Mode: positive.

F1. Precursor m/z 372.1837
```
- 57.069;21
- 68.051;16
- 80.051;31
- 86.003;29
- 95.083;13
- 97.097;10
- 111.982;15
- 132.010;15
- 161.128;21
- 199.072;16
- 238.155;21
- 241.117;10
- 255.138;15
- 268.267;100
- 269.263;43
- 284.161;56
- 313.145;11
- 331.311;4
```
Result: Fragments with one fitting formula: 80.051 C5H6N+, 68.051 C4H6N+, 57.069 C4H9+. Observed at 1551 s.

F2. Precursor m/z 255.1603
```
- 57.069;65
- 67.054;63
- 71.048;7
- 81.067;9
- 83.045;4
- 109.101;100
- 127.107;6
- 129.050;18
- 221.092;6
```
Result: Mass differences fit C6H10O4 to 109.101. Ranked ion formulas (unconfirmed): C14H23O4+, score 0.59; C15H19N4+, score 0.40. If right, neutral C14H22O4, [M+H]+. Assuming C14H23O4+: main product ions: 109.101 C8H13+, 71.048 C4H7O+, 67.054 C5H7+, 57.069 C4H9+. Observed at 1564 s.

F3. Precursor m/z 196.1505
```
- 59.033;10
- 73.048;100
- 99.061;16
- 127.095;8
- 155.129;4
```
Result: Reads as siloxane background ion. Observed at 1557 s.

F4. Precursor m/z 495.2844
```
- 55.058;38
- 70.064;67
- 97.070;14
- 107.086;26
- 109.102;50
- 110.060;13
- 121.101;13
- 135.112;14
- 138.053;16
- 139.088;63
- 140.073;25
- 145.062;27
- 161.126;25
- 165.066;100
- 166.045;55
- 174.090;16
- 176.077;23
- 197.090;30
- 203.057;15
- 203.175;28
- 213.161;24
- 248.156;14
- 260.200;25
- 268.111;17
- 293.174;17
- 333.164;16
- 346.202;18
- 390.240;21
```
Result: Fragments with one fitting formula: 109.102 C8H13+, 70.064 C4H8N+. Often a marker: 70.064 (proline immonium); isomers are possible. Observed at 1568 s.

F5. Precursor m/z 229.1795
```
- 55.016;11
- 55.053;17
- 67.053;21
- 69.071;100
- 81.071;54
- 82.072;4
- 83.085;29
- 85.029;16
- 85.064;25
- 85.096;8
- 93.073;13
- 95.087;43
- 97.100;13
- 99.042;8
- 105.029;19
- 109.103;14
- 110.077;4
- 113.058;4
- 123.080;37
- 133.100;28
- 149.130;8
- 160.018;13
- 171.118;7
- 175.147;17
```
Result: Tentative composition C13H25O3+. Observed at 1559 s.
Peaks: 55.016 = C3H3O+; 55.053 = C4H7+; 67.053 = C5H7+; 69.071 = C5H9+; 81.071 = C6H9+; 83.085 = C6H11+; 85.029 = C4H5O2+; 85.064 = C5H9O+; 95.087 = C7H11+; 97.100 = C7H13+; 123.080 = C8H11O+; 133.100 = C10H13+ (C3H12O3 lost); 175.147 = C13H19+ (3 H2O lost)

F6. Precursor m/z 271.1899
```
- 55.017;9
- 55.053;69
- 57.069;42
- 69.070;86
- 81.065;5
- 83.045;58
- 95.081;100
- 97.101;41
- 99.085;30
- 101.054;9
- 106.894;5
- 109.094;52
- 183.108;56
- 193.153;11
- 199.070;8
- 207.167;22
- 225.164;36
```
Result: Tentative composition C15H27O4+. Much of the strong signal is not assigned to this ion. Observed at 1567 s.

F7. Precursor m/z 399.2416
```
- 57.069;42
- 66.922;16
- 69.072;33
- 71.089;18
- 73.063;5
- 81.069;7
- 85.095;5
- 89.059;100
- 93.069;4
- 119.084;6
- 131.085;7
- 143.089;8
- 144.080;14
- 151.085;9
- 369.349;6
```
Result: Tentative composition C18H39O7S+. Observed at 1552 s.
Possible structures for C18H38O7S [M+H]+ (probability): 2-[2-(2-dodecoxyethoxy)ethoxy]ethyl hydrogen sulfate, CCCCCCCCCCCCOCCOCCOCCOS(=O)(=O)O 0.46; dodecyl 2-[2-(2-hydroxyethoxy)ethoxy]ethyl sulfate, CCCCCCCCCCCCOS(=O)(=O)OCCOCCOCCO 0.08; something else 0.46
Peaks: 57.069 = C4H9+; 73.063 = C4H9O+; 81.069 = C6H9+; 89.059 = C4H9O2+; 119.084 = C9H11+; 131.085 = C10H11+; 143.089 = C8H15S+

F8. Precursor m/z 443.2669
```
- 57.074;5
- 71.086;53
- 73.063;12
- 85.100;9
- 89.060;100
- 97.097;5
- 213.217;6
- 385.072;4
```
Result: Fragments with one fitting formula: 89.060 C4H9O2+, 85.100 C6H13+, 71.086 C5H11+. Often a marker: 89.060 (polyethylene glycol unit); isomers are possible. Observed at 1556 s.

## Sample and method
Species: Streptomyces sp.
Instrument: 6530A Q-TOF LC/MS
Study design: Extracts of environmental Streptomyces and Nocardia actinobacterial isolates from Mexico were profiled by LC-MS/MS for natural products discovery. The design is a survey of isolates without treatment groups.
Latitude and longitude as deposited: 26.59 N, 102.03 W
Dataset: Mexican Actinobacterial Isolates
Tags: Streptomyces, Nocardia, Natural products
